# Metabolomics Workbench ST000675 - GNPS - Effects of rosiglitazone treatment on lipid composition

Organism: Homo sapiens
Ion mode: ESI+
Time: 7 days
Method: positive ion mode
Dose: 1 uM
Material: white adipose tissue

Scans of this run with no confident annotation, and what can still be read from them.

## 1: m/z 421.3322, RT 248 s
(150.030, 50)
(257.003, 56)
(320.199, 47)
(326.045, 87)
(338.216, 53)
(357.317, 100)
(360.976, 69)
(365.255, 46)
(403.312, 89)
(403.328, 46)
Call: Best ion formula, uncertain: C26H45O4+.

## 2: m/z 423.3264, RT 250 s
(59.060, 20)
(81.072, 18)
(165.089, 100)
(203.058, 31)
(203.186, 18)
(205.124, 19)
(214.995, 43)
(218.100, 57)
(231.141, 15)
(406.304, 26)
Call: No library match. No confident formula. By mass alone: 59.060 C2H7N2+.

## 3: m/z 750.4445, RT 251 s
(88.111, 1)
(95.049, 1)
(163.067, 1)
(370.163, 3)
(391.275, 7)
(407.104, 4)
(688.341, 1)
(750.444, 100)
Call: Tentatively CC(C)(C)c1cc(Cn2c(=O)n(Cc3cc(C(C)(C)C)c(O)c(C(C)(C)C)c3)c(=O)n(Cc3cc(C(C)(C)C)c(O)c(C(C)(C)C)c3)c2=O)ccc1O (C44H61N3O6, [M+Na]+). Class: Benzene and substituted derivatives. Another ion of the same compound would help confirm this. (p = 0.61).
Fragment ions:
  88.111: C5H14N+
  95.049: C6H7O+
  750.444: C44H61N3NaO6+ precursor

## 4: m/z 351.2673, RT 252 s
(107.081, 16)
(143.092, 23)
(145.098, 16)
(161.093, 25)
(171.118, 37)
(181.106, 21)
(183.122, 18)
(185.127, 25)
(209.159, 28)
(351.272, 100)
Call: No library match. No confident formula. By mass alone: 171.118 C13H15+, 143.092 C5H11N4O+, 107.081 C3H11N2O2+.

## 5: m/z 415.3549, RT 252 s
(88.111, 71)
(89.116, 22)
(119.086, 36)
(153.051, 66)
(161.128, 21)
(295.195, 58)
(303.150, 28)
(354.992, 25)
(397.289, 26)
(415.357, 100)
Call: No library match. No confident formula. By mass alone: 119.086 C9H11+.

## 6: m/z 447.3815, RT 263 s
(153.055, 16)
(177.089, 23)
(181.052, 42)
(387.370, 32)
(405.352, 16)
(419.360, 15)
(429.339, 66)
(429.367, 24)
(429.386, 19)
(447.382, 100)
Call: Best ion formula, uncertain: C29H51O3+.

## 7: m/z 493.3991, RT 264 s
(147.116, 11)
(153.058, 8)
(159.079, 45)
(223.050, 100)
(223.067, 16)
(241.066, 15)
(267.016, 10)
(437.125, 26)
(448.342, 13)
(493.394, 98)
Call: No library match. No confident formula. Mass differences fit C2H7N to 448.342.

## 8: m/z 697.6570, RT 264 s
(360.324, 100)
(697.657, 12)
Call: Best ion formula, uncertain: C44H86N2NaO2+. (p = 0.59)

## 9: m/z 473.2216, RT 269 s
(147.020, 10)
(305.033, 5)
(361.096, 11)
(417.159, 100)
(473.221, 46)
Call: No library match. Candidate ion formulas, none certain: C23H39O6P2+ 0.20. Mass differences fit C4H8 to 417.159.

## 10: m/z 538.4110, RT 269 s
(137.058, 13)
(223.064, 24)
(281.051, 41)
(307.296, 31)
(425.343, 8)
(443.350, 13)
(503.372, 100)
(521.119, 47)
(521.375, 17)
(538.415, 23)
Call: Likely siloxane background ion. (p = 0.95)

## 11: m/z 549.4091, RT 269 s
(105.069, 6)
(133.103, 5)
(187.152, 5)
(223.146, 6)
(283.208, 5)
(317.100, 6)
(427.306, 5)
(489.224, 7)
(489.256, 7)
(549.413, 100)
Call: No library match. No confident formula.

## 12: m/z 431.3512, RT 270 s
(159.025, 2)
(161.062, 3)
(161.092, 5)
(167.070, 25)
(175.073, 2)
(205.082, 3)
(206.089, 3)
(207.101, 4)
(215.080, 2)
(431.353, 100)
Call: Best ion formula, uncertain: C28H47O3+. (p = 0.65).
Fragment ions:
  167.070: C9H11O3+
  207.101: C12H15O3+
  431.353: C28H47O3+ precursor

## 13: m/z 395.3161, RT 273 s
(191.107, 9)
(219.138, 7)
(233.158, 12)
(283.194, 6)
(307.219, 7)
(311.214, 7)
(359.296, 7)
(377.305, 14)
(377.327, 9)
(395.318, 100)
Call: Best ion formula, uncertain: C24H43O4+.

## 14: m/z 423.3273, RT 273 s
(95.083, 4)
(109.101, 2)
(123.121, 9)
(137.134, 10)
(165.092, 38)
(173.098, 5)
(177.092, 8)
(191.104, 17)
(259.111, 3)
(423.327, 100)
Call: Best ion formula, uncertain: C29H43O2+. (p = 0.59).
Fragment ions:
  109.101: C8H13+
  137.134: C10H17+
  165.092: C10H13O2+
  177.092: C11H13O2+
  423.327: C29H43O2+ precursor
Candidates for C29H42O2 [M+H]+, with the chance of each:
  CC(C)=CCCC(C)=CC=CC(C)=CCCC1(C)CCc2c(C)c(O)c(C)c(C)c2O1 0.31
  none of these 0.69

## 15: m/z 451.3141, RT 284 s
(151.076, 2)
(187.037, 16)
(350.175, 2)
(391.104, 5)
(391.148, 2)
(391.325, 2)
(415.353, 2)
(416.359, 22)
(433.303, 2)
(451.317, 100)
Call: Ion formula C28H44NaO3+; adduct and structure open. Another ion of the same compound would help confirm this.

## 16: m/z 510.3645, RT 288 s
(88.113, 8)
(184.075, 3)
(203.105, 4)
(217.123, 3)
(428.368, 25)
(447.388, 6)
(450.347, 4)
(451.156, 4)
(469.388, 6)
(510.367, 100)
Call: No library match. No confident formula. Mass differences fit C2H4O2 to 450.347. By mass alone: 88.113 C5H14N+.

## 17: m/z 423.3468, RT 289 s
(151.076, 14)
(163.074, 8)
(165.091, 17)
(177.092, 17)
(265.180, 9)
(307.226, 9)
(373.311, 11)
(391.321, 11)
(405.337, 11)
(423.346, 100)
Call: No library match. No confident formula. Mass differences fit H2O to 405.337, CH4O to 391.321.

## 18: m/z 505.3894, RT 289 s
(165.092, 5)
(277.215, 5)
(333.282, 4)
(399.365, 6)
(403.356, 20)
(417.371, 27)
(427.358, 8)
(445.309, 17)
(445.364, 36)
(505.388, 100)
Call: Best ion formula, uncertain: C31H53O5+. A better scan would help confirm this. (p = 0.78).
Fragment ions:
  165.092: C10H13O2+
  277.215: C18H29O2+
  399.365: C28H47O+ (C3H6O4 lost)
  403.356: C27H47O2+ (C4H6O3 lost)
  417.371: C28H49O2+ (C3H4O3 lost)
  427.358: C29H47O2+ (C2H6O3 lost)
  505.388: C31H53O5+ precursor

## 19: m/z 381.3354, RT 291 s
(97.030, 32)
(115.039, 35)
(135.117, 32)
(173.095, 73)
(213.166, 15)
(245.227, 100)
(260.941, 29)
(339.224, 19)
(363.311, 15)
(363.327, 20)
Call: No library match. No confident formula. Mass differences fit H2O to 363.327. By mass alone: 135.117 C10H15+, 97.030 C5H5O2+.

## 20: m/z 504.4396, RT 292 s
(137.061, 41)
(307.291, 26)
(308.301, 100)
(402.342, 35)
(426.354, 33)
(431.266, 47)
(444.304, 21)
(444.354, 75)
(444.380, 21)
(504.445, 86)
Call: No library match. No confident formula.

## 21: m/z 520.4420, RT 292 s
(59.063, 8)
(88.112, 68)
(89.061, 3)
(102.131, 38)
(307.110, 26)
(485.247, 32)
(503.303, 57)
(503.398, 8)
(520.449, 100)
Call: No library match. No confident formula. By mass alone: 89.061 C4H9O2+, 88.112 C5H14N+.

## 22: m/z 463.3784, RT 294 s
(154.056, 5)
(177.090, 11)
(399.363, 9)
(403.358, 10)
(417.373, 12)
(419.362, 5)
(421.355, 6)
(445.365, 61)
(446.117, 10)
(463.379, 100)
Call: Likely formula C29H50O4 ([M+H]+, ion C29H51O4+). (p = 0.83).
Fragment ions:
  177.090: C11H13O2+
  399.363: C28H47O+ (CH2O2 + H2O lost)
  403.358: C27H47O2+ (C2H4O2 lost)
  417.373: C28H49O2+ (CH2O2 lost)
  445.365: C29H49O3+ (H2O lost)
  463.379: C29H51O4+ precursor
Candidates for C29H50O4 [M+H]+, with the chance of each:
  CC1=C(C)C(=O)C2(CCC(C)(O)CCCC(C)CCCC(C)CCCC(C)C)OC2(C)C1=O 0.12
  Alpha-Tocospiro A, CC(=O)C1(O)C(C)=C(C)C(=O)C12CCC(C)(CCCC(C)CCCC(C)CCCC(C)C)O2 0.11
  CC1=C(CCC(C)(O)CCCC(C)CCCC(C)CCCC(C)C)C(=O)C2(C)OC2(C)C1=O 0.11
  CC(=O)C12OC(C)(CCCC(C)CCCC(C)CCCC(C)C)CCC1(O)C(=O)C(C)=C2C 0.05
  CC1=C2CCC(C)(CCCC(C)CCCC(C)CCCC(C)C)OC23OC3(C)C(C)(O)C1=O 0.03
  none of these 0.58

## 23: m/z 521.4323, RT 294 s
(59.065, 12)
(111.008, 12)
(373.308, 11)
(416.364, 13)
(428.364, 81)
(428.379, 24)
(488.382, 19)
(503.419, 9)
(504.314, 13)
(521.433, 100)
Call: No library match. Candidate ion formulas, none certain: C31H57N2O4+ 0.65. Top candidate: [M+H]+ of C31H56N2O4. If C31H57N2O4+: fragment formulas: 503.419 C31H55N2O3+, 111.008 C5H3O3+.

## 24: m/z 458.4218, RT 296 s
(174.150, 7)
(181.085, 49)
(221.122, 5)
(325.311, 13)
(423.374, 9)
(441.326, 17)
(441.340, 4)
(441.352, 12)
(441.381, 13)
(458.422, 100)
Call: Best ion formula, uncertain: C27H56NO4+. A better scan would help confirm this.

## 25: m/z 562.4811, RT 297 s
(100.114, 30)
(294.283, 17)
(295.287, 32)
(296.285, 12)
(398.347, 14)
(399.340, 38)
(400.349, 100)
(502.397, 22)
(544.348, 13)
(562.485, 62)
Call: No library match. No confident formula. By mass alone: 100.114 C6H14N+.

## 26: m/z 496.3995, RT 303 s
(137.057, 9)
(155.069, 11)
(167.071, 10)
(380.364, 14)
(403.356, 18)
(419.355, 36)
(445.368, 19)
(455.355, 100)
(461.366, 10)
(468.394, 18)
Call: Best ion formula, uncertain: C29H54NO5+.

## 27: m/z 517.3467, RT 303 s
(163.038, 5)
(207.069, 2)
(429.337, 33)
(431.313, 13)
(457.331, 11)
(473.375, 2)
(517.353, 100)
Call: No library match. Candidate ion formulas, none certain: C26H49N2O8+ 0.19.

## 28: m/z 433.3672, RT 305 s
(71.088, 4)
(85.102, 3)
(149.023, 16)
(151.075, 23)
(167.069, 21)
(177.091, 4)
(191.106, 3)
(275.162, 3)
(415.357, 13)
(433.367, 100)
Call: Best ion formula, uncertain: C28H49O3+. (p = 0.59).
Fragment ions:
  85.102: C6H13+
  151.075: C9H11O2+
  167.069: C9H11O3+
  177.091: C11H13O2+
  191.106: C12H15O2+
  415.357: C28H47O2+ (H2O lost)
  433.367: C28H49O3+ precursor
Candidates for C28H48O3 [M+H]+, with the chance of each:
  Cc1c(C)c2c(c(O)c1O)CCC(C)(CCCC(C)CCCC(C)CCCC(C)C)O2 0.15
  Cc1cc(O)c(CO)c2c1OC(C)(CCCC(C)CCCC(C)CCCC(C)C)CC2 0.10
  CC1=C(C)C2(O)OC(C)(CCCC(C)CCCC(C)CCCC(C)C)CCC2=CC1=O 0.04
  COc1cc2c(c(C)c1O)OC(C)(CCCC(C)CCCC(C)CCCC(C)C)CC2 0.04
  none of these 0.67

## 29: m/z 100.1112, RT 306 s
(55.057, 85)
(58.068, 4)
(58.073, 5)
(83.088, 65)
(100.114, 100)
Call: Ion formula C6H14N+; adduct and structure open. A better scan would help confirm this.

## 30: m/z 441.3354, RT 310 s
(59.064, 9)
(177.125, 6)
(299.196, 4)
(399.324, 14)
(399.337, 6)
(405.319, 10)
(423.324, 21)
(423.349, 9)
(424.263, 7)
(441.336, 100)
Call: Ion formula C29H45O3+; adduct and structure open.

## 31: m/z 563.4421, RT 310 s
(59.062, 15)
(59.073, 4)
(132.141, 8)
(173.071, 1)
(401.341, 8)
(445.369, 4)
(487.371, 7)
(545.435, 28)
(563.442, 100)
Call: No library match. No confident formula. Mass differences fit H2O to 545.435. By mass alone: 59.062 C2H7N2+.

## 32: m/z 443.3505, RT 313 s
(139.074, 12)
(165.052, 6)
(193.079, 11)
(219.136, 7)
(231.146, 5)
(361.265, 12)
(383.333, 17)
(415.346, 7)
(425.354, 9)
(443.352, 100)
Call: Best ion formula, uncertain: C29H47O3+.

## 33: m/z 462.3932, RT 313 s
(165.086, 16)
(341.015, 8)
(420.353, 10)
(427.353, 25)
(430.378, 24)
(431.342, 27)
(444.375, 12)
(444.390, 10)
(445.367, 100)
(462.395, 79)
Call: Best ion formula, uncertain: C29H52NO3+.

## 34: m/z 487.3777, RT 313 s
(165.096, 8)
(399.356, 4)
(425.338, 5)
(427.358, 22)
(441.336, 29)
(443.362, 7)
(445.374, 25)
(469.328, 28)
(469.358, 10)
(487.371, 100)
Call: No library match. No confident formula. Mass differences fit C2H6O to 441.336, C2H4O2 to 427.358.
